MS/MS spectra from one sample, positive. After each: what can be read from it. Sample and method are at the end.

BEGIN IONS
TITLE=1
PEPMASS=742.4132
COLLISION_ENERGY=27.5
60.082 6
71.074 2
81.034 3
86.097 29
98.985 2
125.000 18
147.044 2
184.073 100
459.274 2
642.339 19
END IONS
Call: Fragments with one fitting formula: 86.097 C5H12N+. Tentative formulas, best first: C34H65NO14P+ 0.20.

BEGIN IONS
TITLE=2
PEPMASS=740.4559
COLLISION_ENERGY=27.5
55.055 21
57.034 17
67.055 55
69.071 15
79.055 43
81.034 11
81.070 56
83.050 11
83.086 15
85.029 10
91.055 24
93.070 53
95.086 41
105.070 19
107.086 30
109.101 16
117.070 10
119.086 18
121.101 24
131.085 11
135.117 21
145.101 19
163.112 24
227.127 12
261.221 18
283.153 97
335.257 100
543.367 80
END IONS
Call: Ion formula probably C39H66NO12+.

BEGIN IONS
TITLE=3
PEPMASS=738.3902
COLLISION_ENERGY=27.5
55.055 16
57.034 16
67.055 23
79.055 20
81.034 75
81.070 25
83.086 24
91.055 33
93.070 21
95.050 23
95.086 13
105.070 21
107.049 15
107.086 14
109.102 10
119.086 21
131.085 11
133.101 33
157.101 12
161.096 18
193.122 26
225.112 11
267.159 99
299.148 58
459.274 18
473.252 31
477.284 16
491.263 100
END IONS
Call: Ion formula probably C34H60NO16+.

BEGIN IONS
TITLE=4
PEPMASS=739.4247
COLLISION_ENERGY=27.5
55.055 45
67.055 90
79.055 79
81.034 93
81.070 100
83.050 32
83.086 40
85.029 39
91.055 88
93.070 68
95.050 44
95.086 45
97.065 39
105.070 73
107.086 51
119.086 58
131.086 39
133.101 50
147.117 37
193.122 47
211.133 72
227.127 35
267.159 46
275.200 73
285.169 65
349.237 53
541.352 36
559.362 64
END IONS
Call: Neutral losses: C6H12O6 to 559.362. Ion formula probably C39H63O13+.

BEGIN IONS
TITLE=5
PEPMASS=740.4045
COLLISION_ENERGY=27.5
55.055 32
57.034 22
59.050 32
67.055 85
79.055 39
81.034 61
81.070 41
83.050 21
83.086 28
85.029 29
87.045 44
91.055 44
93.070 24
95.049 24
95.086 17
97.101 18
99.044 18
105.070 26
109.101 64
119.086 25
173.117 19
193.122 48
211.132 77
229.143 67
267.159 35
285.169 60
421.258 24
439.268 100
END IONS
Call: Fragments with one fitting formula: 109.101 C8H13+, 91.055 C7H7+, 87.045 C4H7O2+, 85.029 C4H5O2+, 81.070 C6H9+, 81.034 C5H5O+, 79.055 C6H7+, 67.055 C5H7+. Possible markers: 91.055 (benzyl or tropylium). Tentative formulas, best first: C34H62NO16+ 0.73. The first would be C34H58O16 as [M+NH4]+.

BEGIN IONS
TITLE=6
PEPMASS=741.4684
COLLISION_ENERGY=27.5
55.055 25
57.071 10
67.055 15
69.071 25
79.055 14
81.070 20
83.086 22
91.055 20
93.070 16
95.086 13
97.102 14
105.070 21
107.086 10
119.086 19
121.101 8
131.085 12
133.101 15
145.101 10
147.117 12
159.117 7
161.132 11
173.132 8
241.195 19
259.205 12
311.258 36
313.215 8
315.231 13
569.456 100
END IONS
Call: Ion formula C40H70O10P+; adduct and structure open. Class: Glycerophospholipids.

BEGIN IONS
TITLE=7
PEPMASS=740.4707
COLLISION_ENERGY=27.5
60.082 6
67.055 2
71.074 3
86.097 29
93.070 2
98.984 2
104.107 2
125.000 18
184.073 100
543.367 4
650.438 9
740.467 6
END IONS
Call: Fragments with one fitting formula: 86.097 C5H12N+. Tentative formulas, best first: C36H71NO12P+ 0.38; C41H67NNaO9+ 0.10.

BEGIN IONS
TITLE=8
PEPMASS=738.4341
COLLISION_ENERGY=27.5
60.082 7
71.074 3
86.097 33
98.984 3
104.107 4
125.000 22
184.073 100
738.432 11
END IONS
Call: Fragments with one fitting formula: 86.097 C5H12N+. Tentative formulas, best first: C39H65NO10P+ 0.17.
